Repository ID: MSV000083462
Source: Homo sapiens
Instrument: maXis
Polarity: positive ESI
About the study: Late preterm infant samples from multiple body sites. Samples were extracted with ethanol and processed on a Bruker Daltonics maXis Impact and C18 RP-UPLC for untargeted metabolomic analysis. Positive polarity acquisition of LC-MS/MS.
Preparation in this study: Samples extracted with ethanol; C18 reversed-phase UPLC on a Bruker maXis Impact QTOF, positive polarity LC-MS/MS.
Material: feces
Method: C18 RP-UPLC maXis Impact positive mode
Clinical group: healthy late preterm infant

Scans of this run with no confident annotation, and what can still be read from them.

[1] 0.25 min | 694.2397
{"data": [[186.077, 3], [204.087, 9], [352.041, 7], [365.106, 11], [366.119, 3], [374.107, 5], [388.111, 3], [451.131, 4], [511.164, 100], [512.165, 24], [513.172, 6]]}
Tentative formulas, best first: C32H40NO16+ (100% of fragment height).

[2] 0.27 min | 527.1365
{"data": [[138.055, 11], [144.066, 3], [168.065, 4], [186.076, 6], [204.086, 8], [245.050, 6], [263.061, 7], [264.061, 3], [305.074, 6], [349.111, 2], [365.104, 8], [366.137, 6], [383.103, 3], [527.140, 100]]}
Tentative formulas, best first: C18H27N2O16+ (97% of fragment height).

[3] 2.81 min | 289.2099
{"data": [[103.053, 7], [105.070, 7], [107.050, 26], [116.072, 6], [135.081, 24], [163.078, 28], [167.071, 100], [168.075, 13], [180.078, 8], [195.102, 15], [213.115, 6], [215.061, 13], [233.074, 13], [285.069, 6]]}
No confident match or formula.

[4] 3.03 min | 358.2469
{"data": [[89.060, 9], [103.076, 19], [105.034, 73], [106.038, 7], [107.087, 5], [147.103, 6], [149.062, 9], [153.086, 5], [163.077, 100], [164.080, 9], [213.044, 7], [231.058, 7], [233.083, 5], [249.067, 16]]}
Tentatively COCCOCCOCCOCCOCCOCCOCCO (C15H32O8, [M+NH4]+). A better scan would help confirm this.
Chance of each structure for C15H32O8 [M+NH4]+: COCCOCCOCCOCCOCCOCCOCCO: 62%; none of these: 38%
Annotated peaks: 89.060: C4H9O2+; 103.076: C5H11O2+; 105.034: C7H5O+; 107.087: C8H11+; 147.103: C7H15O3+; 149.062: C9H9O2+; 163.077: C10H11O2+ (C5H25NO6 lost)

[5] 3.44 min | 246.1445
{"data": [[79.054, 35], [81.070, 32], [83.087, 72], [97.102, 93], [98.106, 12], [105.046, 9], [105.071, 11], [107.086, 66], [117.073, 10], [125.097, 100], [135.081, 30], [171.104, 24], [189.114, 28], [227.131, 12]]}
Small ions: 97.102 C7H13+, 83.087 C6H11+. Tentative formulas, best first: C10H20N3O4+ (87% of fragment height).

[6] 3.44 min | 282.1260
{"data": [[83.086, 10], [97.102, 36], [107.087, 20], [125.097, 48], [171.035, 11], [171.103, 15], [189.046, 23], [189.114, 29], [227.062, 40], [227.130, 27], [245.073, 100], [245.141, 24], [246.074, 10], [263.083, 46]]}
Small ions: 107.087 C8H11+, 97.102 C7H13+, 83.086 C6H11+. Tentative formulas, best first: C15H21ClNO2+ (61% of fragment height).

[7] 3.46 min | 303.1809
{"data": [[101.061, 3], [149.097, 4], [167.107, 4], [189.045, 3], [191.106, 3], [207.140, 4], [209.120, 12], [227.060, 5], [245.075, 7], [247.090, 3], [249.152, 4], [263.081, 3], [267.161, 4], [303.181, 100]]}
Best ion formula, uncertain: C15H27O6+.
Chance of each structure for C15H26O6 [M+H]+: CC1(C)OC23C(O)C1C(O)C(O)C2(C)C(O)CCC3(C)O: 20%; none of these: 80%
Annotated peaks: 101.061: C5H9O2+; 149.097: C10H13O+ (C5H14O5 lost); 167.107: C10H15O2+ (C5H12O4 lost); 191.106: C12H15O2+ (C3H12O4 lost); 207.140: C13H19O2+ (C2H8O4 lost); 209.120: C12H17O3+ (C3H10O3 lost); 249.152: C15H21O3+ (3 H2O lost); 267.161: C15H23O4+ (2 H2O lost); 303.181: C15H27O6+ (precursor)

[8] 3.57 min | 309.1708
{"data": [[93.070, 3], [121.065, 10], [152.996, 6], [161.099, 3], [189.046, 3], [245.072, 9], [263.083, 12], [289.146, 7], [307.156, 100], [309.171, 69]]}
Ion C15H26NaO5+, likely [M+Na]+ of C15H26O5; structure open. Much of the strong signal is not assigned to this ion.
